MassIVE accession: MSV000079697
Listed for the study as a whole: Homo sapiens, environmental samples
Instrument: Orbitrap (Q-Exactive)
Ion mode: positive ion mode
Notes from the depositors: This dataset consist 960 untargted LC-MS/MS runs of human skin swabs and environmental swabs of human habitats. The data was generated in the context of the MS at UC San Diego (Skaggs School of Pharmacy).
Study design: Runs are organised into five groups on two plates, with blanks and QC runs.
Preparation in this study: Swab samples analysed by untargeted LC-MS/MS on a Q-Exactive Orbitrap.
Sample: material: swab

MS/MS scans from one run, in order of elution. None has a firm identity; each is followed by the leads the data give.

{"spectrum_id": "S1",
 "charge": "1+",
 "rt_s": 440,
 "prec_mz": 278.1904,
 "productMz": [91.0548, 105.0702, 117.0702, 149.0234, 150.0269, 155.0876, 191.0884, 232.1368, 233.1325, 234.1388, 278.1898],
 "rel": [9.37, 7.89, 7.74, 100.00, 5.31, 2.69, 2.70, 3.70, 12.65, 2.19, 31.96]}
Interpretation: Ion formula C20H24N+; adduct and structure open. Much of the strong signal is not assigned to this ion.

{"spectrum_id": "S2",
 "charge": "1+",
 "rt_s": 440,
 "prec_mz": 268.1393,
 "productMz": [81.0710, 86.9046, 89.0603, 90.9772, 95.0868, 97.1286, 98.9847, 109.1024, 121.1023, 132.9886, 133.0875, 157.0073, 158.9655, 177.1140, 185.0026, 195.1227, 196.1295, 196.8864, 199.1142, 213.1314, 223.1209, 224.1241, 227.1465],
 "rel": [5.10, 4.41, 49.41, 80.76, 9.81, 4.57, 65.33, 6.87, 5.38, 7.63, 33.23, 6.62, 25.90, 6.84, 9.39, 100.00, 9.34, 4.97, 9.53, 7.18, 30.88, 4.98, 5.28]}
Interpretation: Ion formula probably C10H22NO7+. This spectrum alone may not be enough to confirm it. Much of the strong signal is not assigned to this ion.

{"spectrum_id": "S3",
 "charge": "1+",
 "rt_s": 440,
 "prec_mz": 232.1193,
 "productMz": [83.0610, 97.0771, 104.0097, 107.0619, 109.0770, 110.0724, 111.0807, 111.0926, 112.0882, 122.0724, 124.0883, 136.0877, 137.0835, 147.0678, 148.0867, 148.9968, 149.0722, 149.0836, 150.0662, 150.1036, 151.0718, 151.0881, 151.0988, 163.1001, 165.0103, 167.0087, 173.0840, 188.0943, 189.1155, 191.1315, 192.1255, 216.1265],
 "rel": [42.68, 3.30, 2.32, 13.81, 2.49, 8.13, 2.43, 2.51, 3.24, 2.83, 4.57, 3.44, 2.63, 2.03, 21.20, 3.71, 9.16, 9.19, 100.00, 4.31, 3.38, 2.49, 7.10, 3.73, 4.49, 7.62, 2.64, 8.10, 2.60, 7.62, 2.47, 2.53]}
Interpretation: Ion formula probably C11H14N5O+. This ion alone may not settle the call.
Peak assignments: 83.0610 C4H7N2+ (C7H7N3O lost); 110.0724 C5H8N3+ (C6H6N2O lost); 148.0867 C8H10N3+ (C3H4N2O lost); 149.0722 C8H9N2O+ (C3H5N3 lost); 150.0662 C7H8N3O+ (C4H6N2 lost); 150.1036 C8H12N3+ (C3H2N2O lost); 151.0988 C7H11N4+ (C4H3NO lost); 188.0943 C9H10N5+ (C2H4O lost)

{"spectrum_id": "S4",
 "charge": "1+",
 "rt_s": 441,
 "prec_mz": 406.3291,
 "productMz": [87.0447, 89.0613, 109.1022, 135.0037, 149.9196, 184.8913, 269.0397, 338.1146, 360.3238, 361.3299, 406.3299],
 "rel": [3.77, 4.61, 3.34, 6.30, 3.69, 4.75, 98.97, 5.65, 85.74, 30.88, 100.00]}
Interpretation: Ion formula C23H45NNaO3+; adduct and structure open. This scan alone may not settle the call.

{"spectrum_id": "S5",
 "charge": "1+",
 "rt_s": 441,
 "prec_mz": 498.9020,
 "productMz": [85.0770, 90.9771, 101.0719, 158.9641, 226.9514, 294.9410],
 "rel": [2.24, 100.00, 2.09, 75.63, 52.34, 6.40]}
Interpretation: Reads as salt cluster ion (C7H3O10F6Na6+).

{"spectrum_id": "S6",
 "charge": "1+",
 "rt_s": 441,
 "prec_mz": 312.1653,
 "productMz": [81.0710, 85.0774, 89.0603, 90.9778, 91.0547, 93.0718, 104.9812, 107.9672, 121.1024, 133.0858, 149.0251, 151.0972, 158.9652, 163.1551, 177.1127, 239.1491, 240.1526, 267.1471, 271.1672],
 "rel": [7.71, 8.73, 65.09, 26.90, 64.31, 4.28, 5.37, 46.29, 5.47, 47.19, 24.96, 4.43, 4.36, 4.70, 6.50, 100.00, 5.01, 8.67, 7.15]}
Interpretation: Candidate ion formulas, none certain: C12H26NO8+ (score 0.66, explains 50%). The first would be C12H22O8 as [M+NH4]+. Under C12H26NO8+: main product ions: 239.1491 C10H23O6+, 177.1127 C8H17O4+, 151.0972 C6H15O4+, 133.0858 C6H13O3+, 121.1024 C9H13+, 104.9812 C2HO5+, 91.0547 C7H7+, 89.0603 C4H9O2+, 81.0710 C6H9+.

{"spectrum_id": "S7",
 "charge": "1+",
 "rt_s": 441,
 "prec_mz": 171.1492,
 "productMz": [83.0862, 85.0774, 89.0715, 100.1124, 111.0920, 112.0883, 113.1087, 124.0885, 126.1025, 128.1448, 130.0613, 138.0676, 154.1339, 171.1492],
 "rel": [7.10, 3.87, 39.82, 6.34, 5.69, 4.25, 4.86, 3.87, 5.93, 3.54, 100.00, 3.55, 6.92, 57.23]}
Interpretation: Ion C9H19N2O+, likely [M+H]+ of C9H18N2O; structure open. Much of the strong signal is not assigned to this ion.

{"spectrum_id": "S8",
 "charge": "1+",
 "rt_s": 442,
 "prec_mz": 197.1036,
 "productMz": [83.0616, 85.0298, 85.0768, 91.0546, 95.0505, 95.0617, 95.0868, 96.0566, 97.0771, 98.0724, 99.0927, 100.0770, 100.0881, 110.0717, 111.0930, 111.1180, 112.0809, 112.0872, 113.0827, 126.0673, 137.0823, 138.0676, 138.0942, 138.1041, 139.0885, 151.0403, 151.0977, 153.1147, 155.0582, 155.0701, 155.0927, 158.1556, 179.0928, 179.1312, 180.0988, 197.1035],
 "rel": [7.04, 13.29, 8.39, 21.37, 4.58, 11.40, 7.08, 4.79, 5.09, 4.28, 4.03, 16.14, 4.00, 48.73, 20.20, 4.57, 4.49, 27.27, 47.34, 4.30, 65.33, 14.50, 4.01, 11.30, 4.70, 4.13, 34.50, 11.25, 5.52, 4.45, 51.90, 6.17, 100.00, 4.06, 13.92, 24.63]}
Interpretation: Ion C8H13N4O2+, likely [M+H]+ of C8H12N4O2; structure open.
Peak assignments: 83.0616 C4H7N2+ (C4H6N2O2 lost); 85.0768 C4H9N2+ (C4H4N2O2 lost); 96.0566 C4H6N3+ (C4H7NO2 lost); 97.0771 C5H9N2+ (C3H4N2O2 lost); 98.0724 C4H8N3+ (C4H5NO2 lost); 99.0927 C5H11N2+ (C3H2N2O2 lost); 100.0770 C5H10NO+ (C3H3N3O lost); 100.0881 C4H10N3+ (C4H3NO2 lost); 110.0717 C5H8N3+ (C3H5NO2 lost); 111.0930 C6H11N2+ (C2H2N2O2 lost); 112.0872 C5H10N3+ (C3H3NO2 lost); 113.0827 C4H9N4+ (C4H4O2 lost); 126.0673 C5H8N3O+ (C3H5NO lost); 137.0823 C6H9N4+ (C2H4O2 lost); 151.0977 C7H11N4+ (CH2O2 lost); 153.1147 C7H13N4+ (CO2 lost); 155.0927 C6H11N4O+ (C2H2O lost); 179.0928 C8H11N4O+ (H2O lost); 197.1035 C8H13N4O2+ (precursor)

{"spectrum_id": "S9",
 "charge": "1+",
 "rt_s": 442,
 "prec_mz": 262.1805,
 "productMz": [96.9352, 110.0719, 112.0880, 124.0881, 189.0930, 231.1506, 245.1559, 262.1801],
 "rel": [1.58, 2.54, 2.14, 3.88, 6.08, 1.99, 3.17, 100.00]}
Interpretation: Ion formula C16H24NO2+; adduct and structure open. This scan alone may not settle the call.

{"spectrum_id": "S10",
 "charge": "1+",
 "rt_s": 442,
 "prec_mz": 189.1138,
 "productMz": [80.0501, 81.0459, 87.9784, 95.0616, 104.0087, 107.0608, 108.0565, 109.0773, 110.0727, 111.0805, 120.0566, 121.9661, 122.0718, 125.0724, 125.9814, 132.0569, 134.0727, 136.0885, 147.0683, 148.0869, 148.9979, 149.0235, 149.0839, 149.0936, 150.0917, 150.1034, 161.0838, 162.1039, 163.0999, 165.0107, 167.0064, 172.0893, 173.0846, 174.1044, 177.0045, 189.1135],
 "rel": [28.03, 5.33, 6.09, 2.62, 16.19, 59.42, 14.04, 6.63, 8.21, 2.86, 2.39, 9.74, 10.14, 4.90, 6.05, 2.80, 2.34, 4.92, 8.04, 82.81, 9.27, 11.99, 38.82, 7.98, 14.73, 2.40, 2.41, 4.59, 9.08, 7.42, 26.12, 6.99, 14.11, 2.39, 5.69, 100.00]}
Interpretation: Ion formula probably C10H13N4+.
Peak assignments: 80.0501 C5H6N+ (C5H7N3 lost); 81.0459 C4H5N2+ (C6H8N2 lost); 107.0608 C6H7N2+ (C4H6N2 lost); 108.0565 C5H6N3+ (C5H7N lost); 109.0773 C6H9N2+ (C4H4N2 lost); 122.0718 C6H8N3+ (C4H5N lost); 148.0869 C8H10N3+ (C2H3N lost); 162.1039 C9H12N3+ (HCN lost); 189.1135 C10H13N4+ (precursor)

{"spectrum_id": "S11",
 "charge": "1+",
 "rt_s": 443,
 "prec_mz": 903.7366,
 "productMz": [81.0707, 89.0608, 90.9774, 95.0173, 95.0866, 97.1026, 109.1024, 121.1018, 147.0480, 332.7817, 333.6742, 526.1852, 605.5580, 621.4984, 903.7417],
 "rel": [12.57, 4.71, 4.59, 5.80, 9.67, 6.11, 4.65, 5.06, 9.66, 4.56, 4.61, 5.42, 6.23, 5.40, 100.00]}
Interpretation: Ion formula C57H100NaO6+; adduct and structure open. This scan alone may not settle the call.

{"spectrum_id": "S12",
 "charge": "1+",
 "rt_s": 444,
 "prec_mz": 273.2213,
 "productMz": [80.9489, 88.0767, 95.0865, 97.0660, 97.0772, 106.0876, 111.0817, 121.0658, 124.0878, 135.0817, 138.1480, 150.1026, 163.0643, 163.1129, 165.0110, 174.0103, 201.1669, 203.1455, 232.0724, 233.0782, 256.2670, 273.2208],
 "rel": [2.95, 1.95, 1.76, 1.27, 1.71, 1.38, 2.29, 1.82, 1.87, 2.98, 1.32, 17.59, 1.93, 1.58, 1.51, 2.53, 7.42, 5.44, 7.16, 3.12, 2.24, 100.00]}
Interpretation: Ion formula probably C19H29O+. This scan alone may not settle the call.

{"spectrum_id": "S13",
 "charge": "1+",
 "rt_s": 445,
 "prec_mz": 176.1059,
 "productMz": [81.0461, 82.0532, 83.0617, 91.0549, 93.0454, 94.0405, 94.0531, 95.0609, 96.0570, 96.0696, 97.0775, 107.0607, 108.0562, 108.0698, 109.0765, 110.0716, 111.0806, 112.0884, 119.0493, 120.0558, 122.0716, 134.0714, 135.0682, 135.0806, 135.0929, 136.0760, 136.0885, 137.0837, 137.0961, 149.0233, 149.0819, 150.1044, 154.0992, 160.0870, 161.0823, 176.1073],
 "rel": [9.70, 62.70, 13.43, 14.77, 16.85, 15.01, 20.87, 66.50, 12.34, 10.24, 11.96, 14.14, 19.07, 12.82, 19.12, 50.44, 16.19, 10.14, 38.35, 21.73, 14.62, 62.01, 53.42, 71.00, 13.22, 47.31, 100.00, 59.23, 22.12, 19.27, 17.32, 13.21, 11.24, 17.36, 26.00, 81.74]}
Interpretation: Small ions: 160.0870 C9H10N3+, 134.0714 C7H8N3+, 122.0716 C6H8N3+, 120.0558 C6H6N3+, 110.0716 C5H8N3+, 109.0765 C6H9N2+, 107.0607 C6H7N2+, 91.0549 C7H7+. Often a marker: 110.0716 (histidine immonium); isomers are possible.

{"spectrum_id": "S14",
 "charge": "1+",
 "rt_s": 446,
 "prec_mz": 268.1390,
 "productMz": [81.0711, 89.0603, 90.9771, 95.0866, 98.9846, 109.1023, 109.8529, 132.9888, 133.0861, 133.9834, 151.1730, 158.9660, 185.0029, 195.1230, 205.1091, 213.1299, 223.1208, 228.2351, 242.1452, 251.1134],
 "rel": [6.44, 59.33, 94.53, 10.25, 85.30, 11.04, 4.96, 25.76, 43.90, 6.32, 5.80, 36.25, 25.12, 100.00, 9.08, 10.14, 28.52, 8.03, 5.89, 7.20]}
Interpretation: Small ions: 109.1023 C8H13+, 95.0866 C7H11+, 89.0603 C4H9O2+. Often a marker: 89.0603 (polyethylene glycol unit); isomers are possible.

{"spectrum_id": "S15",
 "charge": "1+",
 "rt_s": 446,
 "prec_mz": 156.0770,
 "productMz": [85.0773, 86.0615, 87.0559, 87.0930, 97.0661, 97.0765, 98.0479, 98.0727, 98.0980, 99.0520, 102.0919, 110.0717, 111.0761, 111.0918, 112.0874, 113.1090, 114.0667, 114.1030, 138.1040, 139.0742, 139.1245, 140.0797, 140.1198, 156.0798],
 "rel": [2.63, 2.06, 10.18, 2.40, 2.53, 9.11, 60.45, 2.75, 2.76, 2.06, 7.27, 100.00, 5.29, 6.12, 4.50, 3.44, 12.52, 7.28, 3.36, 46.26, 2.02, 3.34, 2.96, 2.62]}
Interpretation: Likely histidine, NC(Cc1c[nH]cn1)C(=O)O (C6H9N3O2, [M+H]+).
Peak assignments: 87.0559 C3H7N2O+ (C3H3NO lost); 97.0765 C5H9N2+ (CHNO2 lost); 110.0717 C5H8N3+ histidine immonium; 112.0874 C5H10N3+ (CO2 lost); 114.0667 C4H8N3O+ (C2H2O lost); 139.0742 C6H9N3O+•
Candidates for C6H9N3O2 [M+H]+, with the chance of each: 0.75 histidine, NC(Cc1c[nH]cn1)C(=O)O; 0.25 not listed

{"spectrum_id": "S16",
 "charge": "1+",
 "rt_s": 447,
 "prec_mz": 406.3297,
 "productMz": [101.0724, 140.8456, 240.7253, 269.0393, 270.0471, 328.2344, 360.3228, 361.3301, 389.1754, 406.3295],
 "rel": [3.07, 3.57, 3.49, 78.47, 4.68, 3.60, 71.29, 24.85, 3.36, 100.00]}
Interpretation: Ion formula C23H45NNaO3+; adduct and structure open. This scan alone may not settle the call.
